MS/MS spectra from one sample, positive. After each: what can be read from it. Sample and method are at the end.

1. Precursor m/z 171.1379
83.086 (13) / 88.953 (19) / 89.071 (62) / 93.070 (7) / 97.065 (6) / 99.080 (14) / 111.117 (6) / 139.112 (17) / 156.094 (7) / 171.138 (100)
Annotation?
By mass alone: 139.112 C9H15O+, 111.117 C8H15+, 99.080 C6H11O+, 97.065 C6H9O+, 83.086 C6H11+. Observed at 9.1 min.

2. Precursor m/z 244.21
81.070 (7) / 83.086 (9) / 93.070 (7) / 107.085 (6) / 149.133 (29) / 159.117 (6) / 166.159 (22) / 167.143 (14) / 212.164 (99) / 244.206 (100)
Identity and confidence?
By mass alone: 83.086 C6H11+. Observed at 8.3 min.

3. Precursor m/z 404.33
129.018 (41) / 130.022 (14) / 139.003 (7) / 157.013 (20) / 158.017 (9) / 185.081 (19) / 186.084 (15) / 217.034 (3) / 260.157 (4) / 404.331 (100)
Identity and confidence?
By mass alone: 157.013 C6H5O5+, 129.018 C5H5O4+. Observed at 10.8 min.

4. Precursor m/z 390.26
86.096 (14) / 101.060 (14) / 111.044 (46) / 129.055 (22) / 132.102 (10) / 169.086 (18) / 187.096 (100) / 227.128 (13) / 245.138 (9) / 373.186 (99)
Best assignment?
By mass alone: 132.102 C6H14NO2+, 129.055 C6H9O3+, 111.044 C6H7O2+, 101.060 C5H9O2+, 86.096 C5H12N+. Observed at 9.1 min.

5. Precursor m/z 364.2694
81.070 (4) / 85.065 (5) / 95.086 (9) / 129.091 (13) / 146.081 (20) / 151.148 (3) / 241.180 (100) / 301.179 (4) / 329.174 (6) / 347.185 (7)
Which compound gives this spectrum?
By mass alone: 146.081 C6H12NO3+, 129.091 C7H13O2+, 95.086 C7H11+. Observed at 8.9 min.

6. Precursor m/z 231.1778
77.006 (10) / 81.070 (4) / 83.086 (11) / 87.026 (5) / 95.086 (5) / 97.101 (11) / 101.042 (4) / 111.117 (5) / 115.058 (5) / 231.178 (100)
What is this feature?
By mass alone: 111.117 C8H15+, 97.101 C7H13+, 83.086 C6H11+. Observed at 9.9 min.

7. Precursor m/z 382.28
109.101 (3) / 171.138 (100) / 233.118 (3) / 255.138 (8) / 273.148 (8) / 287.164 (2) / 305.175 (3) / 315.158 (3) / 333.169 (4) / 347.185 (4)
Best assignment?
By mass alone: 171.138 C10H19O2+. Observed at 9.2 min.

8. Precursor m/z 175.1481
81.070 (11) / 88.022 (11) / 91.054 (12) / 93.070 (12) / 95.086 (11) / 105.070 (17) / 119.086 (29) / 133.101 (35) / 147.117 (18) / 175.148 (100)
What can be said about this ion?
By mass alone: 147.117 C11H15+, 133.101 C10H13+, 119.086 C9H11+, 105.070 C8H9+, 95.086 C7H11+, 93.070 C7H9+, 91.054 C7H7+, 81.070 C6H9+. Observed at 9.3 min.

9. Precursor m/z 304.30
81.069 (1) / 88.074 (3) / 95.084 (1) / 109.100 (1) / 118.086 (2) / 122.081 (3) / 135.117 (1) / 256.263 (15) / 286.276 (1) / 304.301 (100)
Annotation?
Unassigned. Observed at 9.4 min.

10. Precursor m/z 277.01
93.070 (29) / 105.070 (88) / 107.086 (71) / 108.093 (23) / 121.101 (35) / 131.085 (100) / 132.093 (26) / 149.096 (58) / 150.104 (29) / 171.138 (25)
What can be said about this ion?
By mass alone: 93.070 C7H9+. Observed at 9.2 min.

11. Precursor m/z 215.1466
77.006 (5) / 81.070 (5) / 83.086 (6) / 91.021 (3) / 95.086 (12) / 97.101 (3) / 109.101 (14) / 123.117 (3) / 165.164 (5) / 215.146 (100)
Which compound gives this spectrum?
By mass alone: 165.164 C12H21+, 123.117 C9H15+, 109.101 C8H13+, 97.101 C7H13+, 95.086 C7H11+, 83.086 C6H11+, 81.070 C6H9+. Observed at 8.1 min.

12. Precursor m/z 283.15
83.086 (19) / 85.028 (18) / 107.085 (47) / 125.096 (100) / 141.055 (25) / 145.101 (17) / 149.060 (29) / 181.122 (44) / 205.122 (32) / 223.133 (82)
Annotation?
By mass alone: 145.101 C11H13+, 125.096 C8H13O+, 107.085 C8H11+, 85.028 C4H5O2+, 83.086 C6H11+. Observed at 7.9 min.

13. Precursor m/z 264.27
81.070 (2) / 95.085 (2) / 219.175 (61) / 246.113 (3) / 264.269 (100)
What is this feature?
Reads as siloxane background ion. A better scan would help confirm this. Confidence 0.93. Observed at 8.0 min.

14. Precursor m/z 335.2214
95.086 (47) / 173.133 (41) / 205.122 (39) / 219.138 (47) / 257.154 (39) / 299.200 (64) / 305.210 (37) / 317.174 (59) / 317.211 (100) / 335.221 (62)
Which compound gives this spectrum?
By mass alone: 173.133 C13H17+, 95.086 C7H11+. Observed at 8.0 min.

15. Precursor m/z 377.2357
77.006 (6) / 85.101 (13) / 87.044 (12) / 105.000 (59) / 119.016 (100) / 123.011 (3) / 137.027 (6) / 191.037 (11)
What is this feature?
By mass alone: 87.044 C4H7O2+, 85.101 C6H13+. Observed at 10.8 min.

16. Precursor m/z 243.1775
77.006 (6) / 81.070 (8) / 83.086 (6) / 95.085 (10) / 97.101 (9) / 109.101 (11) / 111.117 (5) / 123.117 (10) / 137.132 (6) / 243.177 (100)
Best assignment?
By mass alone: 137.132 C10H17+, 123.117 C9H15+, 111.117 C8H15+, 109.101 C8H13+, 97.101 C7H13+, 95.085 C7H11+, 83.086 C6H11+, 81.070 C6H9+. Observed at 9.7 min.

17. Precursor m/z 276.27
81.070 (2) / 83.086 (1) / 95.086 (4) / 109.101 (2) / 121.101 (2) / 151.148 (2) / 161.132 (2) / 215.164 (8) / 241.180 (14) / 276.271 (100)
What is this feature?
By mass alone: 161.132 C12H17+, 151.148 C11H19+, 121.101 C9H13+, 109.101 C8H13+, 95.086 C7H11+, 83.086 C6H11+, 81.070 C6H9+. Observed at 8.3 min.

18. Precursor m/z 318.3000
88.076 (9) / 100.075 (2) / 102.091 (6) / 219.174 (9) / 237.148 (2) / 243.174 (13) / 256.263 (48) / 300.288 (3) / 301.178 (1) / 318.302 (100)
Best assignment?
By mass alone: 102.091 C5H12NO+, 88.076 C4H10NO+. Observed at 8.9 min.

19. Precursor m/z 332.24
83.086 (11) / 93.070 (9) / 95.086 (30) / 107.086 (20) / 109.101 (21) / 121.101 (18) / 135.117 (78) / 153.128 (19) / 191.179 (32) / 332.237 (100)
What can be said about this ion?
By mass alone: 135.117 C10H15+, 121.101 C9H13+, 109.101 C8H13+, 107.086 C8H11+, 95.086 C7H11+, 93.070 C7H9+, 83.086 C6H11+. Observed at 9.7 min.

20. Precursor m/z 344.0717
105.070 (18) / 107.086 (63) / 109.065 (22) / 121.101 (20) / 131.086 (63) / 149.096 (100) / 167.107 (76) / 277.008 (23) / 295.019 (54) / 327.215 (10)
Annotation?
By mass alone: 131.086 C10H11+, 121.101 C9H13+, 109.065 C7H9O+, 107.086 C8H11+, 105.070 C8H9+. Observed at 8.0 min.

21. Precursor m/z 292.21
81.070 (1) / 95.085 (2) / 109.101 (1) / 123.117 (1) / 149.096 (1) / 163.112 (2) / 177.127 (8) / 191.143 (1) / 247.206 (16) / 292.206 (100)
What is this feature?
By mass alone: 123.117 C9H15+, 109.101 C8H13+, 95.085 C7H11+, 81.070 C6H9+. Observed at 9.2 min.

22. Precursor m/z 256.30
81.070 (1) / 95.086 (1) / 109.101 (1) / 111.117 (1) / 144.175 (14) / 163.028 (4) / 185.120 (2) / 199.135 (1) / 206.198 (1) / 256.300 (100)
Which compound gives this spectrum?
By mass alone: 144.175 C9H22N+. Observed at 9.5 min.

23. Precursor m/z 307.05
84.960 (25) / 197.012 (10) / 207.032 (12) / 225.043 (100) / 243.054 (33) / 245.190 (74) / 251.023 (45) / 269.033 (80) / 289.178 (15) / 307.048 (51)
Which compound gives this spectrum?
Unassigned. Observed at 8.9 min.

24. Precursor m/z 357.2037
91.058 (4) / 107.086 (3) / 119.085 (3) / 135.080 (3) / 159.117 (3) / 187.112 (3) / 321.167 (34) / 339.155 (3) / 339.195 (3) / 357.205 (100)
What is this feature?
By mass alone: 159.117 C12H15+, 135.080 C9H11O+, 119.085 C9H11+, 107.086 C8H11+. Observed at 8.1 min.

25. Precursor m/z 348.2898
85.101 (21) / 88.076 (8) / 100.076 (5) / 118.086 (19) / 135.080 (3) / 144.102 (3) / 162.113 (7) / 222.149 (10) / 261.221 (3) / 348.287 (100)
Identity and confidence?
By mass alone: 144.102 C7H14NO2+, 135.080 C9H11O+, 118.086 C5H12NO2+, 100.076 C5H10NO+, 88.076 C4H10NO+, 85.101 C6H13+. Observed at 9.4 min.

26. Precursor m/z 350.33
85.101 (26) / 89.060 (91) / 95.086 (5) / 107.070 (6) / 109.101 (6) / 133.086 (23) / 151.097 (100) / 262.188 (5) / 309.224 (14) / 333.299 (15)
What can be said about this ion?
By mass alone: 133.086 C6H13O3+, 109.101 C8H13+, 107.070 C4H11O3+, 95.086 C7H11+, 89.060 C4H9O2+, 85.101 C6H13+. Observed at 11.0 min.

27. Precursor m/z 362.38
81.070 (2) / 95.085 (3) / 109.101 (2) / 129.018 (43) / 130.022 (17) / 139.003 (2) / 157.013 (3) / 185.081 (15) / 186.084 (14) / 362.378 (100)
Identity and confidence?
By mass alone: 157.013 C6H5O5+, 129.018 C5H5O4+, 109.101 C8H13+, 95.085 C7H11+. Observed at 10.5 min.

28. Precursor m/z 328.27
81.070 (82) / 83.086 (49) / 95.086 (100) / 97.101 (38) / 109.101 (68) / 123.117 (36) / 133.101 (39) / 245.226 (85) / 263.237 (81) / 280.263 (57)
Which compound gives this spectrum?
By mass alone: 123.117 C9H15+, 109.101 C8H13+, 97.101 C7H13+, 95.086 C7H11+, 83.086 C6H11+, 81.070 C6H9+. Observed at 11.0 min.

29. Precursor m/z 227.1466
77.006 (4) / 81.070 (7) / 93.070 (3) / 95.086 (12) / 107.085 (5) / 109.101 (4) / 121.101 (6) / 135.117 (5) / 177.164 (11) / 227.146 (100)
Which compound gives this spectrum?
By mass alone: 135.117 C10H15+, 121.101 C9H13+, 109.101 C8H13+, 107.085 C8H11+, 95.086 C7H11+, 93.070 C7H9+, 81.070 C6H9+. Observed at 8.6 min.

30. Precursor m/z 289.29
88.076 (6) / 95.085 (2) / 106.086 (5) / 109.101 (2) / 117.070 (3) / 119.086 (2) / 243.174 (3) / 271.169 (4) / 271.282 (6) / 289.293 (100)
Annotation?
By mass alone: 119.086 C9H11+, 109.101 C8H13+, 95.085 C7H11+, 88.076 C4H10NO+. Observed at 9.4 min.

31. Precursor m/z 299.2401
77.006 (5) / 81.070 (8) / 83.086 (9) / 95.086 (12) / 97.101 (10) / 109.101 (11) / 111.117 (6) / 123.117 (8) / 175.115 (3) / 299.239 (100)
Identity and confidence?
By mass alone: 123.117 C9H15+, 111.117 C8H15+, 109.101 C8H13+, 97.101 C7H13+, 95.086 C7H11+, 83.086 C6H11+, 81.070 C6H9+. Observed at 11.1 min.

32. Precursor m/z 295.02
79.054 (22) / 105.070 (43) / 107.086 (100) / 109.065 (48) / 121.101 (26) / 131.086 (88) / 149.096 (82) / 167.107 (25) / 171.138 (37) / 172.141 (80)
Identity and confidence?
By mass alone: 109.065 C7H9O+, 79.054 C6H7+. Observed at 9.1 min.

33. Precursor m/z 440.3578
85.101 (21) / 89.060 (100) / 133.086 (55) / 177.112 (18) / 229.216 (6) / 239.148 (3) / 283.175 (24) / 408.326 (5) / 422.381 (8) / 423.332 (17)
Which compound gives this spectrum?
By mass alone: 133.086 C6H13O3+, 89.060 C4H9O2+, 85.101 C6H13+. Observed at 10.3 min.

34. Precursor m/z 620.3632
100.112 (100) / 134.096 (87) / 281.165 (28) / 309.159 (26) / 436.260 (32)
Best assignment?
By mass alone: 134.096 C9H12N+, 100.112 C6H14N+. Observed at 9.2 min.

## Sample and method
Source given for the study: environmental samples
MS platform: Q Exactive
Setting: coral reef, Moorea
Material: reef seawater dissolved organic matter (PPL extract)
Extract: solid-phase extraction (PPL)
Title: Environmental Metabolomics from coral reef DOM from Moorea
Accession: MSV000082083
